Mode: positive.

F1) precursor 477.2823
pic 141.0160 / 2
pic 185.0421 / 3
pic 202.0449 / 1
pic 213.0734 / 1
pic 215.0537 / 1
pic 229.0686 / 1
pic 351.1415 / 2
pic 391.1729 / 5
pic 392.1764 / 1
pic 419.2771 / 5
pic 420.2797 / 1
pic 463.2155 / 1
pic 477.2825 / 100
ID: C25H42NaO7+; most likely C25H42O7 as [M+Na]+. No structure assigned. Confidence 0.88. RT = 19.5 min.
Annotated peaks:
  141.0160: C4H6NaO4+
  185.0421: C6H10NaO5+
  213.0734: C8H14NaO5+
  229.0686: C8H14NaO6+
  351.1415: C16H24NaO7+ (loss of C9H18)
  391.1729: C19H28NaO7+ (loss of C6H14)
  419.2771: C23H40NaO5+ (loss of C2H2O2)
  477.2825: C25H42NaO7+ (precursor)

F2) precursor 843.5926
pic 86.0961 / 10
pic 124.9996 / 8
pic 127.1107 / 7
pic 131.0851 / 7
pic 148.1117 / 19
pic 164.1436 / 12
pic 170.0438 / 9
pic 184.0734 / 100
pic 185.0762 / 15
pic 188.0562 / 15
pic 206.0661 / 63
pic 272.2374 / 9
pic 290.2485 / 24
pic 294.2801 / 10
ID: Low-mass fragments fit 164.1436 C11H18N+, 148.1117 C10H14N+, 131.0851 C10H11+, 86.0961 C5H12N+. Formula: undetermined. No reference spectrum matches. RT = 20.0 min

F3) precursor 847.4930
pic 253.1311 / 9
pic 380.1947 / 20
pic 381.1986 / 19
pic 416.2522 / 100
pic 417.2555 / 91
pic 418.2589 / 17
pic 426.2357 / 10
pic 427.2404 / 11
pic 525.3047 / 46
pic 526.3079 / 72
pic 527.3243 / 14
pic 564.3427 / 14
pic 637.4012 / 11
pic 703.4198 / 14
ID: C44H68N6NaO9+; most likely C44H68N6O9 as [M+Na]+. No structure assigned. Confidence 0.77. RT = 19.6 min.
Annotated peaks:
  253.1311: C14H18N2NaO+
  380.1947: C20H27N3NaO3+
  416.2522: C21H35N3NaO4+
  564.3427: C33H46N3O5+
  637.4012: C41H53N2O4+

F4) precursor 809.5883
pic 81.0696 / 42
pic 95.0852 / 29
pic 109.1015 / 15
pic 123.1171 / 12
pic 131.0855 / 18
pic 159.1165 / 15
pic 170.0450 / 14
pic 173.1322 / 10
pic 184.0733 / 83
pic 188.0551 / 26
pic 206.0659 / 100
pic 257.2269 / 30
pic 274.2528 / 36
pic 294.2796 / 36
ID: Low-mass fragments fit 173.1322 C13H17+, 170.0450 C7H8NO4+, 159.1165 C12H15+, 131.0855 C10H11+, 123.1171 C9H15+, 109.1015 C8H13+, 95.0852 C7H11+, 81.0696 C6H9+. Formula: undetermined. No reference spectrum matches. RT = 20.1 min

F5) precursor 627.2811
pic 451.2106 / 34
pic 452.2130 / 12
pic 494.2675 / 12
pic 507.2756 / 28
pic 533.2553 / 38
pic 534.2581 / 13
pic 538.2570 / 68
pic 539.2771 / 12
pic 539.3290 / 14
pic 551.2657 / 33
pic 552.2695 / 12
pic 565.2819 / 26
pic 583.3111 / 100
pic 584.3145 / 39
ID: Tentative composition C35H39N4O7+. This scan alone may not settle the call. Confidence 0.69. RT = 19.6 min.
Annotated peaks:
  451.2106: C27H31O6+ (loss of C8H8N4O)
  507.2756: C32H35N4O2+ (loss of C3H4O5)
  533.2553: C33H33N4O3+ (loss of C2H6O4)
  538.2570: C32H34N4O4+•
  539.2771: C33H37N3O4+•
  551.2657: C33H35N4O4+ (loss of C2H4O3)
  565.2819: C34H37N4O4+ (loss of CH2O3)

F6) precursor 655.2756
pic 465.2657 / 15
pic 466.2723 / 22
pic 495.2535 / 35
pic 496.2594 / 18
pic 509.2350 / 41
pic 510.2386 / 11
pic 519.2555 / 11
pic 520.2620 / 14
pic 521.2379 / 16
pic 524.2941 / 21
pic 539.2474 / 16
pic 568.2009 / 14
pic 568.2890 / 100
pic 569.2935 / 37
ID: Tentative composition C36H39N4O8+. This scan alone may not settle the call. RT = 19.9 min

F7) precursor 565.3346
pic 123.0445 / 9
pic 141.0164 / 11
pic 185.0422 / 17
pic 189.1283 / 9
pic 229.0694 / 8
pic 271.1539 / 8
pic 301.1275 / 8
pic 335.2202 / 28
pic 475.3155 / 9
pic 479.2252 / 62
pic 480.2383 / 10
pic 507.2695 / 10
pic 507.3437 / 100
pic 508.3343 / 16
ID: C29H50NaO9+; most likely C29H50O9 as [M+Na]+. No structure assigned. This scan alone may not settle the call. Confidence 0.89. RT = 19.4 min.
Annotated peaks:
  123.0445: C7H7O2+
  141.0164: C4H6NaO4+
  185.0422: C6H10NaO5+
  189.1283: C13H17O+
  271.1539: C14H23O5+
  301.1275: C14H21O7+
  335.2202: C18H32NaO4+
  479.2252: C23H36NaO9+ (loss of C6H14)

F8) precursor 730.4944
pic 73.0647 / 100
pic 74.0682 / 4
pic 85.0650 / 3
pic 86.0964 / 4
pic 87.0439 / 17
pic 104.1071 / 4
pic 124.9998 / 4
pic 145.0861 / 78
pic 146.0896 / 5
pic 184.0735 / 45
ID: Low-mass fragments fit 145.0861 C7H13O3+, 87.0439 C4H7O2+, 73.0647 C4H9O+. Formula: undetermined. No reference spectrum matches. RT = 19.6 min

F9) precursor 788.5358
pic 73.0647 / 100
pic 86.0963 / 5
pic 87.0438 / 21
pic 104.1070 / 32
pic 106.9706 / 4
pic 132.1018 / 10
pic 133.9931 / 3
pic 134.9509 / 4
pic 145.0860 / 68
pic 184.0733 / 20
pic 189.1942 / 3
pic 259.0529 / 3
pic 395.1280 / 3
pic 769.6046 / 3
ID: Low-mass fragments fit 145.0860 C7H13O3+, 132.1018 C6H14NO2+, 104.1070 C5H14NO+, 87.0438 C4H7O2+, 73.0647 C4H9O+. Often a marker: 104.1070 (choline); isomers are possible. Formula: undetermined. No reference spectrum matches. RT = 20.0 min

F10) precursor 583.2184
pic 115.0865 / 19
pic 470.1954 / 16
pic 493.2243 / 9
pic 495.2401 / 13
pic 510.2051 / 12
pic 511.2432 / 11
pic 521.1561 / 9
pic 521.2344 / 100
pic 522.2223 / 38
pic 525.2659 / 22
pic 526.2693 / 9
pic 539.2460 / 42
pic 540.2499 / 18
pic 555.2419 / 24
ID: Tentative composition C32H31N4O7+. This scan alone may not settle the call. RT = 19.8 min

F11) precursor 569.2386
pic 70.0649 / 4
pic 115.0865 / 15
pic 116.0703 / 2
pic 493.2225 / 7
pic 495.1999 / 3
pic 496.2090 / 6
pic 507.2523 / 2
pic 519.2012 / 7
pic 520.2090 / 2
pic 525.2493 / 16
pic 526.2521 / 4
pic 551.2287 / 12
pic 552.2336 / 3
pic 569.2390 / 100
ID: C32H33N4O6+; most likely C32H32N4O6 as [M+H]+. No structure assigned. Confidence 0.90. RT = 19.7 min.
Annotated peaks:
  70.0649: C4H8N+
  115.0865: C5H11N2O+
  116.0703: C5H10NO2+
  493.2225: C30H29N4O3+ (loss of C2H4O3)
  496.2090: C29H28N4O4+•
  519.2012: C31H27N4O4+ (loss of CH6O2)
  520.2090: C31H28N4O4+•
  525.2493: C31H33N4O4+ (loss of CO2)
  551.2287: C32H31N4O5+ (loss of H2O)
  569.2390: C32H33N4O6+ (precursor)

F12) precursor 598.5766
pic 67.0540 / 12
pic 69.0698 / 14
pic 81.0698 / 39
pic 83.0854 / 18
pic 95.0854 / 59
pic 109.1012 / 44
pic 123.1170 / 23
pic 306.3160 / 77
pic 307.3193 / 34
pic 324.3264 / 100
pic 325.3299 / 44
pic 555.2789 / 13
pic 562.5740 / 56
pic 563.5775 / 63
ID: A weak lead: Cer 37:0;O3, C37H75NO4, [M+H]+. Confidence 0.68. RT = 19.5 min.
Annotated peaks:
  67.0540: C5H7+
  69.0698: C5H9+
  81.0698: C6H9+
  83.0854: C6H11+
  95.0854: C7H11+
  109.1012: C8H13+
  123.1170: C9H15+
  306.3160: C21H40N+
  324.3264: C21H42NO+

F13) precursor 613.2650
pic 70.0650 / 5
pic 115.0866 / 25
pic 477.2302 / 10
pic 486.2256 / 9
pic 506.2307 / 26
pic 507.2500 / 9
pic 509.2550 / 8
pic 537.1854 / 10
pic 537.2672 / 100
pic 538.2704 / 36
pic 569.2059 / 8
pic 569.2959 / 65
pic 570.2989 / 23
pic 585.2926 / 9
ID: Low-mass fragments fit 115.0866 C5H11N2O+, 70.0650 C4H8N+. Formula: undetermined. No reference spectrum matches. RT = 19.5 min

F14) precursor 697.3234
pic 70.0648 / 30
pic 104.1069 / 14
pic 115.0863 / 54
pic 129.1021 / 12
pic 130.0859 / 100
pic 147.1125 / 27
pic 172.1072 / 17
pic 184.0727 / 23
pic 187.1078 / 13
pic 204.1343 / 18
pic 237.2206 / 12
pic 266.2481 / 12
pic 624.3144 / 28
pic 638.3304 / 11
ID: Low-mass fragments fit 147.1125 C6H15N2O2+, 130.0859 C6H12NO2+, 129.1021 C6H13N2O+, 115.0863 C5H11N2O+, 104.1069 C5H14NO+, 70.0648 C4H8N+. Often a marker: 70.0648 (proline immonium); isomers are possible. Formula: undetermined. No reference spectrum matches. RT = 19.6 min

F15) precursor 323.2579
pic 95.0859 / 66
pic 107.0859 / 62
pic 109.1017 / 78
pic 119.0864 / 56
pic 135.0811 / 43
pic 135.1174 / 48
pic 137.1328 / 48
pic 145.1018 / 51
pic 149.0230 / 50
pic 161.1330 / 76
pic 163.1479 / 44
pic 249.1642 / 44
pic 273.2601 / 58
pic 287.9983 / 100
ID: The ion is C20H35O3+. Confidence 0.98. RT = 19.8 min.
Annotated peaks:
  95.0859: C7H11+
  107.0859: C8H11+
  109.1017: C8H13+
  119.0864: C9H11+
  135.0811: C9H11O+ (loss of C11H24O2)
  135.1174: C10H15+ (loss of C10H20O3)
  137.1328: C10H17+ (loss of C10H18O3)
  145.1018: C11H13+ (loss of C9H22O3)
  161.1330: C12H17+ (loss of C8H18O3)
  163.1479: C12H19+ (loss of C8H16O3)

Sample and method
Source given for the study: environmental samples
Acquired on: Q Exactive
Preparation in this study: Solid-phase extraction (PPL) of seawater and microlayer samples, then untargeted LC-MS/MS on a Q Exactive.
Run details: material: total organic matter; extract: solid-phase extraction (PPL); setting: seaspray mesocosm
Dataset: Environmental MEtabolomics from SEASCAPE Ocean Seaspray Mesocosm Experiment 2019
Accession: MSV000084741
